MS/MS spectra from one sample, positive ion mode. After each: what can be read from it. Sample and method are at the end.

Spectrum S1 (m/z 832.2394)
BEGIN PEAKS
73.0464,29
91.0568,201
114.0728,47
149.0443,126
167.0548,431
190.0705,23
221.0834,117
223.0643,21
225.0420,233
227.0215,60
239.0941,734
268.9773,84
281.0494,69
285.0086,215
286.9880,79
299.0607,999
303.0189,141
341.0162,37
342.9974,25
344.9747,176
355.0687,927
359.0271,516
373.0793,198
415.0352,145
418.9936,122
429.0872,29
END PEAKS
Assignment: Reads as siloxane background ion. Confidence 0.95. RT 12.1 min.

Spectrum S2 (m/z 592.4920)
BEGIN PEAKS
51.9271,42
52.9183,41
56.0640,39
57.0698,157 = C4H9+
58.9372,39
62.0936,43
69.0696,133 = C5H9+
71.0850,182 = C5H11+
76.0449,36
83.0850,104 = C6H11+
85.1005,228 = C6H13+
97.0871,40
97.1002,105 = C7H13+
99.1163,68 = C7H15+
101.9106,43
111.1162,247 = C8H15+
125.1314,147 = C9H17+
149.0228,999 = C8H5O3+
167.0335,186 = C8H7O4+
244.2143,44
286.0985,43
288.8938,48
324.3200,42
384.9330,40
416.9119,46
481.3259,44
499.9656,43
536.3022,76
539.0878,49
END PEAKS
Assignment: C36H66NO5+; most likely C36H62O5 as [M+NH4]+. No structure assigned. Likely class: Benzene and substituted derivatives. Confidence 0.86. RT 12.3 min.

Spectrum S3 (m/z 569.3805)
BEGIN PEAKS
171.0049,293
189.0152,257 = C8H6NaO4+
225.1458,101 = C11H22NaO3+
235.1665,82 = C13H24NaO2+
237.1818,394 = C13H26NaO2+
238.1848,223
239.1610,288 = C12H24NaO3+
239.1970,326 = C13H28NaO2+
253.1776,117
357.2029,471 = C20H30NaO4+
358.2069,101
369.2028,279 = C21H30NaO4+
370.2081,73
371.2181,999 = C21H32NaO4+
372.2210,393
373.1605,129 = C19H26NaO6+
373.1979,74
385.1997,256
385.2378,89
386.2010,576
387.1770,392 = C20H28NaO6+
387.2152,973 = C23H31O5+
388.1805,78
388.2192,203
401.1902,177 = C21H30NaO6+
509.3579,197 = C31H50NaO4+ loss of C2H4O2
523.3738,712 = C32H52NaO4+ loss of CH2O2
524.3779,242
END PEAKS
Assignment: C33H54NaO6+; most likely C33H54O6 as [M+Na]+. No structure assigned. Confidence 0.78. RT 12.0 min.

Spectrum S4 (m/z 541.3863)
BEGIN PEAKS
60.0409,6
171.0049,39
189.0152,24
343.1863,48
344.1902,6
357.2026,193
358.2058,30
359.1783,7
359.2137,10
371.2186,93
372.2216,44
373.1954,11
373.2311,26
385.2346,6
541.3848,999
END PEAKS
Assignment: Ranked ion formulas (unconfirmed): C27H58O8P+ (score 0.36, explains 63%). RT 12.0 min.

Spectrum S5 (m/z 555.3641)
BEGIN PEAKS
171.0050,11
189.0153,9 = C8H6NaO4+
211.1295,10 = C10H20NaO3+
223.1677,7 = C14H23O2+
225.1458,61 = C11H22NaO3+
239.1604,11 = C12H24NaO3+
343.1889,7 = C21H27O4+
357.2030,20
359.1449,14 = C18H24NaO6+
371.2185,31
372.1856,9
373.1608,92 = C19H26NaO6+
387.1736,10
387.2160,7 = C23H31O5+
509.3584,57 = C31H50NaO4+ loss of CH2O2
555.3603,999 = C32H52NaO6+ (precursor)
END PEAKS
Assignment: C32H52NaO6+; most likely C32H52O6 as [M+Na]+. No structure assigned. Confidence 0.85. RT 11.7 min.

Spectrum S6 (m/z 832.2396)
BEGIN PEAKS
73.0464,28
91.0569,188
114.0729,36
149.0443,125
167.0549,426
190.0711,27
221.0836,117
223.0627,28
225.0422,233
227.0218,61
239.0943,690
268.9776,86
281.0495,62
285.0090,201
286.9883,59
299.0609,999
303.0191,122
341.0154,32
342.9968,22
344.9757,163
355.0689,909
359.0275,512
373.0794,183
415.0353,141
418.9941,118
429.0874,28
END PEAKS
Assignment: Reads as siloxane background ion. Confidence 0.95. RT 12.1 min.

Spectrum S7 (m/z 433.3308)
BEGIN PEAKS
57.0695,154 = C4H9+
71.0851,554 = C5H11+
85.1007,574 = C6H13+
99.1162,28
149.0228,999 = C8H5O3+
167.0329,63 = C8H7O4+
END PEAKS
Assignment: C27H45O4+; most likely C27H44O4 as [M+H]+. No structure assigned. Likely class: Benzene and substituted derivatives. Confidence 0.91. RT 12.0 min.
Possible structures for C27H44O4 [M+H]+ (probability): CC(C)CCCCCCCOC(=O)c1ccccc1C(=O)OCCCCCCC(C)C 0.14 | 2-O-decyl 1-O-nonyl benzene-1,2-dicarboxylate, CCCCCCCCCCOC(=O)c1ccccc1C(=O)OCCCCCCCCC 0.09 | something else 0.77

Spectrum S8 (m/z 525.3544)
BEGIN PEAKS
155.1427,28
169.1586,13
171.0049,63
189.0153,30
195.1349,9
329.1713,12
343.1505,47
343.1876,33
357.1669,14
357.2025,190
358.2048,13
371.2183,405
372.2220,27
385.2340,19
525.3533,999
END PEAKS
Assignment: Ranked ion formulas (unconfirmed): C26H54O8P+ (score 0.76, explains 88%); C31H50NaO5+ (score 0.10, explains 88%). The first would be C26H53O8P as [M+H]+. If C26H54O8P+: assigned ions: 385.2340 C17H38O7P+, 371.2183 C16H36O7P+, 357.2025 C15H34O7P+, 343.1876 C14H32O7P+, 343.1505 C13H28O8P+, 189.0153 C3H10O7P+, 171.0049 C3H8O6P+, 155.1427 C10H19O+. RT 11.8 min.

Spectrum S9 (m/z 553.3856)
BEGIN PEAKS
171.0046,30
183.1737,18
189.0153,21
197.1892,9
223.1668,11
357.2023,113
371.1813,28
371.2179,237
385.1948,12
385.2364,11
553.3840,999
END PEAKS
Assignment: Ranked ion formulas (unconfirmed): C33H54NaO5+ (score 0.21, explains 94%). RT 12.2 min.

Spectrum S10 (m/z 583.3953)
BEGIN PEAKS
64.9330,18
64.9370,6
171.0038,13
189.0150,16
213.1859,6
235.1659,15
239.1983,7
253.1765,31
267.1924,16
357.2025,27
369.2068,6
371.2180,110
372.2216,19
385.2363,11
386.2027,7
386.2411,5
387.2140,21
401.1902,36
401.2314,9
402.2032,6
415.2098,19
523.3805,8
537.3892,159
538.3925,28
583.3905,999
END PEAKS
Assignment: Mass differences fit CH2O2 to 537.3892. Ranked ion formulas (unconfirmed): C34H56NaO6+ (score 0.25, explains 70%). RT 12.2 min.

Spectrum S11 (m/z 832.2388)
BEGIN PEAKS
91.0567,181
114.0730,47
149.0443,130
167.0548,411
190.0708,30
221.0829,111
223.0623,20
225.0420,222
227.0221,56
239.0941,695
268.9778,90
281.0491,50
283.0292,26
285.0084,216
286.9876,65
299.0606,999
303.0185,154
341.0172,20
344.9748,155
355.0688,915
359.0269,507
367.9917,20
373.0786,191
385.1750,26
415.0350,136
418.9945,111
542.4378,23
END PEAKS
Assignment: Reads as siloxane background ion. Confidence 0.95. RT 12.3 min.

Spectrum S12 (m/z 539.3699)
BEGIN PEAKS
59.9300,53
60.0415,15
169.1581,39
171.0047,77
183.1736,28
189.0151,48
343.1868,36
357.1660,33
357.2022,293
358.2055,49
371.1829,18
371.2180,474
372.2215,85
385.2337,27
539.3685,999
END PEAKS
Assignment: Small ions: 169.1581 C11H21O+. Ranked ion formulas (unconfirmed): C32H52NaO5+ (score 0.09, explains 68%). RT 12.0 min.

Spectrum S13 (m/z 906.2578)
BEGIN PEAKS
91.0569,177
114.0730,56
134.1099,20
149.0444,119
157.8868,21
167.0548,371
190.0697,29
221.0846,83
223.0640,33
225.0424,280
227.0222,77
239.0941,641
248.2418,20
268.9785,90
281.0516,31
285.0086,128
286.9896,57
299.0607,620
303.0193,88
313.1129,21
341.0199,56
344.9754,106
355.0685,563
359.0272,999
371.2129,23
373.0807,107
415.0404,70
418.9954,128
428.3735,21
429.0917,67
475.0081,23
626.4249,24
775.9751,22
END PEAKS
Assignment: Reads as siloxane background ion. Confidence 0.95. RT 12.3 min.

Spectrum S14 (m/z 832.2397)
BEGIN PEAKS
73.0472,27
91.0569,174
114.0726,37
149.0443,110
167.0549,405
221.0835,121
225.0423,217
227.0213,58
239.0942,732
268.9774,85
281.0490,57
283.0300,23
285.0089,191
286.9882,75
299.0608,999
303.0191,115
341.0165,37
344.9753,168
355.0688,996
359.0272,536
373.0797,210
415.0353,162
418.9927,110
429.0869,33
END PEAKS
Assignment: Reads as siloxane background ion. Confidence 0.95. RT 11.9 min.

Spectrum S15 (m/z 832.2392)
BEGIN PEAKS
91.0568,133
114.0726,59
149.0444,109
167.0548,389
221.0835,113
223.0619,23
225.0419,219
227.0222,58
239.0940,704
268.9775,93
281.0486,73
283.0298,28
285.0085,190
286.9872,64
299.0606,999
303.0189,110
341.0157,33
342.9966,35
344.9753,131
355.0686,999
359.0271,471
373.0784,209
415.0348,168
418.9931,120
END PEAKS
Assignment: Reads as siloxane background ion. Confidence 0.95. RT 12.3 min.

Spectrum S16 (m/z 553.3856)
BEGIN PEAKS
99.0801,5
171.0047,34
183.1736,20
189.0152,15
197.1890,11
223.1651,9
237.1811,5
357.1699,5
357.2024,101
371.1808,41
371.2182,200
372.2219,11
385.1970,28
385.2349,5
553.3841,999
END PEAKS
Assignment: Ranked ion formulas (unconfirmed): C33H54NaO5+ (score 0.21, explains 92%). RT 12.4 min.

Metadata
Source given for the study: environmental samples
Acquired on: Q Exactive
Study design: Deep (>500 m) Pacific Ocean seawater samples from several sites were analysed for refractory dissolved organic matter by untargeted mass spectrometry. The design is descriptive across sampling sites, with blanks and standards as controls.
Setting: Eastern Tropical North Pacific, deep water (>500 m)
Material: deep seawater dissolved organic matter
Title: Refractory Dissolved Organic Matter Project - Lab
